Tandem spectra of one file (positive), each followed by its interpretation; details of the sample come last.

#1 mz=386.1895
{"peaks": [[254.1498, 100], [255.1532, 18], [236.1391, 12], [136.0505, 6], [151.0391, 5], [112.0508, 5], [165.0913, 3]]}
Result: Tentative composition C17H28N3O7+. A better scan would help confirm this. Estimated probability 0.67. Retention 136 s.
Peaks:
  254.1498 = C12H20N3O3+
  236.1391 = C12H18N3O2+
  151.0391 = C8H7O3+
  136.0505 = C6H6N3O+
  112.0508 = C4H6N3O+

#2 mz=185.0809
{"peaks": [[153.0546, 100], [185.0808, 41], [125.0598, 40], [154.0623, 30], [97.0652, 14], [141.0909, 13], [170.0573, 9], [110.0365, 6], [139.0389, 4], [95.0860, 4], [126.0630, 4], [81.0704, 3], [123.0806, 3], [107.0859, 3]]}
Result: [M+H]+ of C9H12O4; best candidate, uncertain: 3,4,5-Trimethoxyphenol, COc1cc(O)cc(OC)c1OC. Likely class: Phenols. Estimated probability 0.52. Retention 141 s.
Structure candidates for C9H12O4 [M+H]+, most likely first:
  0.52 3,4,5-Trimethoxyphenol, COc1cc(O)cc(OC)c1OC
  0.06 2,3,5-trimethoxyphenol, COc1cc(O)c(OC)c(OC)c1
  0.06 2,4,5-trimethoxyphenol, COc1cc(OC)c(OC)cc1O
  0.05 2,4,6-Trimethoxyphenol, COc1cc(OC)c(O)c(OC)c1
  0.31 not listed
Peaks:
  185.0808 = C9H13O4+ precursor
  154.0623 = C8H10O3+•
  153.0546 = C8H9O3+ (loss of CH4O)
  141.0909 = C8H13O2+ (loss of CO2)
  139.0389 = C7H7O3+ (loss of C2H6O)
  125.0598 = C7H9O2+ (loss of C2H4O2)
  97.0652 = C6H9O+ (loss of C3H4O3)

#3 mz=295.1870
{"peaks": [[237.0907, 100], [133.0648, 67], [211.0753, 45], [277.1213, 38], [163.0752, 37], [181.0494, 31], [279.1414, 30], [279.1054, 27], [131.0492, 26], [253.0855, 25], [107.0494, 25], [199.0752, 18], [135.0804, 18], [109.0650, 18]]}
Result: Tentative composition C15H28NaO4+. Another ion of the same compound would help confirm this. Much of the strong signal is not assigned to this ion. Retention 156 s.

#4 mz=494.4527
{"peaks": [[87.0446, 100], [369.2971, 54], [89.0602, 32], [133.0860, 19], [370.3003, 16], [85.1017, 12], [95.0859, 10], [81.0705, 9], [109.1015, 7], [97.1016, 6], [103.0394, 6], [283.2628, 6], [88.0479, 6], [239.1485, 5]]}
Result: Low-mass fragments fit 109.1015 C8H13+, 103.0394 C4H7O3+, 97.1016 C7H13+, 95.0859 C7H11+, 89.0602 C4H9O2+, 87.0446 C4H7O2+, 85.1017 C6H13+, 81.0705 C6H9+. Often a marker: 89.0602 (polyethylene glycol unit); isomers are possible. Retention 355 s.

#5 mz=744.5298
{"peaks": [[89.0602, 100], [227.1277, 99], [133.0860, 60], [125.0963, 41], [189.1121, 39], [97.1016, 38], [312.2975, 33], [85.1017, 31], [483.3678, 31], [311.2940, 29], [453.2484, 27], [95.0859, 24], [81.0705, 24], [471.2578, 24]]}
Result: Low-mass fragments fit 97.1016 C7H13+, 95.0859 C7H11+, 89.0602 C4H9O2+, 85.1017 C6H13+, 81.0705 C6H9+. Often a marker: 89.0602 (polyethylene glycol unit); isomers are possible. Retention 356 s.

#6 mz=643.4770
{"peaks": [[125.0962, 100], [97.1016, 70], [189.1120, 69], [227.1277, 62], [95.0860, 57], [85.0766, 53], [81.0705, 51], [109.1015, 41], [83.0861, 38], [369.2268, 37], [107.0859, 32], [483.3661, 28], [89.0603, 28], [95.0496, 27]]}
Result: Likely formula C36H66O9 ([M+H]+, ion C36H67O9+). A better scan would help confirm this. Estimated probability 0.84. Retention 363 s.
Peaks:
  483.3661 = C28H51O6+
  369.2268 = C20H33O6+
  227.1277 = C12H19O4+
  189.1120 = C9H17O4+
  109.1015 = C8H13+
  107.0859 = C8H11+
  97.1016 = C7H13+
  95.0860 = C7H11+
  95.0496 = C6H7O+
  83.0861 = C6H11+
  81.0705 = C6H9+

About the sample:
Listed for the study as a whole: Homo sapiens, environmental samples
Acquired on: Orbitrap (Q-Exactive)
Preparation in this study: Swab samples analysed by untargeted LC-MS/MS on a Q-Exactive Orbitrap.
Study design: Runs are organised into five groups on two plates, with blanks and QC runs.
Material: swab
